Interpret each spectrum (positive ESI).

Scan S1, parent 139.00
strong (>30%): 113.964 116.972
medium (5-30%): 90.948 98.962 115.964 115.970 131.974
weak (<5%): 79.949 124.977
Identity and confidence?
Reads as inorganic or metal-containing ion. Confidence 0.80. RT = 0.2 min

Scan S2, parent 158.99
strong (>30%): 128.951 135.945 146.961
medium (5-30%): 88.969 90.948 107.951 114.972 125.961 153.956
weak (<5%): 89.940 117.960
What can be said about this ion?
Reads as inorganic or metal-containing ion. Confidence 0.80. RT = 0.2 min

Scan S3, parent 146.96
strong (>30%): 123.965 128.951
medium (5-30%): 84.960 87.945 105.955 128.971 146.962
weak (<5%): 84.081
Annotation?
Reads as inorganic or metal-containing ion. Confidence 0.80. RT = 0.2 min

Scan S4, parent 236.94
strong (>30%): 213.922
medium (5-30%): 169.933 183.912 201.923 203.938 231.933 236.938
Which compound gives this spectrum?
Reads as inorganic or metal-containing ion. Confidence 0.80. RT = 0.3 min

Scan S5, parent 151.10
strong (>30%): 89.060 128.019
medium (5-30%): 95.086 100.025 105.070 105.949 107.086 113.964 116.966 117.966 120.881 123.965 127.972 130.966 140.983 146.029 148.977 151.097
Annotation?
Low-mass fragments fit 107.086 C8H11+, 105.070 C8H9+, 95.086 C7H11+. RT = 0.4 min

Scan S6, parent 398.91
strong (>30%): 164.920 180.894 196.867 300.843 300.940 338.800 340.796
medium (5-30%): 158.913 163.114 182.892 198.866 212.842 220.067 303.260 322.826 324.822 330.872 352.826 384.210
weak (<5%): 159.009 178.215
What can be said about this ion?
Reads as inorganic or metal-containing ion. Confidence 0.65. RT = 0.5 min

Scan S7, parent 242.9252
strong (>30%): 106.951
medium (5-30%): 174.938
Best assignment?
Probably not a sample metabolite as such: salt cluster ion, C3H3O6Na3K+. Confidence 0.97. RT = 0.5 min

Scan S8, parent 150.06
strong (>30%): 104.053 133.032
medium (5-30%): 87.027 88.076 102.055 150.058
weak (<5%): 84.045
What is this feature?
Low-mass fragments fit 102.055 C4H8NO2+, 88.076 C4H10NO+. RT = 0.5 min

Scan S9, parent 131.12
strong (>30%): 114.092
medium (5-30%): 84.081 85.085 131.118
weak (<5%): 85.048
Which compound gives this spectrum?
Low-mass fragments fit 114.092 C6H12NO+, 84.081 C5H10N+. RT = 0.6 min

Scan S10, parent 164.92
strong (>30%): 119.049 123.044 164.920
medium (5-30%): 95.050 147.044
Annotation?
No confident match or formula. RT = 0.6 min

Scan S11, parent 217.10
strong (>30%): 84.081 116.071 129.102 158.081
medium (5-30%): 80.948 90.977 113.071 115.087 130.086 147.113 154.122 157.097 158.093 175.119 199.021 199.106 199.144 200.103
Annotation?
Low-mass fragments fit 130.086 C6H12NO2+, 129.102 C6H13N2O+, 116.071 C5H10NO2+, 115.087 C5H11N2O+, 113.071 C5H9N2O+, 84.081 C5H10N+. Possible markers: 84.081 (lysine or pipecolate immonium). RT = 0.6 min

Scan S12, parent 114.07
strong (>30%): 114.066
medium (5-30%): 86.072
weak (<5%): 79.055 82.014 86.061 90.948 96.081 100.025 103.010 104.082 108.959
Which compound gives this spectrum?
Unknown. RT = 0.6 min

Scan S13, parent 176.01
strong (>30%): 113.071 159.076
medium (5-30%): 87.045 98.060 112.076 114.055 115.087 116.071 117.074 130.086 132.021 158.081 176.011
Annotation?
Low-mass fragments fit 87.045 C4H7O2+. RT = 0.6 min

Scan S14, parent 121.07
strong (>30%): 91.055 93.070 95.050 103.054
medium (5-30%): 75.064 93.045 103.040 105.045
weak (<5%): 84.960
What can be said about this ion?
Unknown. RT = 0.7 min

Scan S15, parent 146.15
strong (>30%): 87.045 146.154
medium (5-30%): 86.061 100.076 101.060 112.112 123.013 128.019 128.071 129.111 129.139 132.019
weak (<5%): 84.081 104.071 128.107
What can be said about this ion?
No confident match or formula. RT = 0.7 min

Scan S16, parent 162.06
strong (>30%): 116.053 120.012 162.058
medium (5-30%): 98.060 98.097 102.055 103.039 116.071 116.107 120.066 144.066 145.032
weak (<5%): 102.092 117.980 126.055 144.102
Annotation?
Low-mass fragments fit 116.071 C5H10NO2+, 102.055 C4H8NO2+, 98.097 C6H12N+, 98.060 C5H8NO+. RT = 0.7 min

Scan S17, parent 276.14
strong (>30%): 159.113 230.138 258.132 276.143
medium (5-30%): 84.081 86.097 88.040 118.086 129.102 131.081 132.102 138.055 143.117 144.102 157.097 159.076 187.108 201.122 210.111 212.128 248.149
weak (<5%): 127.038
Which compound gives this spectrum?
Low-mass fragments fit 118.086 C5H12NO2+, 88.040 C3H6NO2+, 86.097 C5H12N+, 84.081 C5H10N+. Possible markers: 86.097 (leucine or isoleucine immonium). RT = 0.8 min

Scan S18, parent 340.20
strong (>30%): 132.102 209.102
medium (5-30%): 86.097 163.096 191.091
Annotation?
Low-mass fragments fit 132.102 C6H14NO2+, 86.097 C5H12N+. Possible markers: 86.097 (leucine or isoleucine immonium). RT = 0.8 min

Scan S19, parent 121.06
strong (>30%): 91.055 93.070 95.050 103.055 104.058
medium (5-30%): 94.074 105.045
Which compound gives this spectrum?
Not annotated. RT = 0.9 min

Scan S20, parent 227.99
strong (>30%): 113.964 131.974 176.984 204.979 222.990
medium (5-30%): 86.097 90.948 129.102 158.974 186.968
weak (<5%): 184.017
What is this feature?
Reads as inorganic or metal-containing ion. Confidence 0.80. RT = 0.9 min

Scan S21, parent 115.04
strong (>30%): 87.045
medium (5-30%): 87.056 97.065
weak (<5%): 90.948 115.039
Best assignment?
Low-mass fragments fit 87.045 C4H7O2+. RT = 0.9 min

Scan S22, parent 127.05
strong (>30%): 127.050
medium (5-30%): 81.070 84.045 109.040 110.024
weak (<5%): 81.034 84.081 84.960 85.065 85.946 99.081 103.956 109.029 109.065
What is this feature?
Low-mass fragments fit 110.024 C5H4NO2+, 109.040 C5H5N2O+, 84.045 C4H6NO+, 81.034 C5H5O+. Possible markers: 84.045 (glutamate or glutamine fragment). RT = 1.0 min

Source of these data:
Sample origin: Homo sapiens
Mass spectrometer: Q Exactive
Study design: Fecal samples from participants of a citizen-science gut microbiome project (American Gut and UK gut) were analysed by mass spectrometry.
Material: feces
Method: Q Exactive
Title: AMG SeedGrant
Keywords: fecal, American gut, uk gut
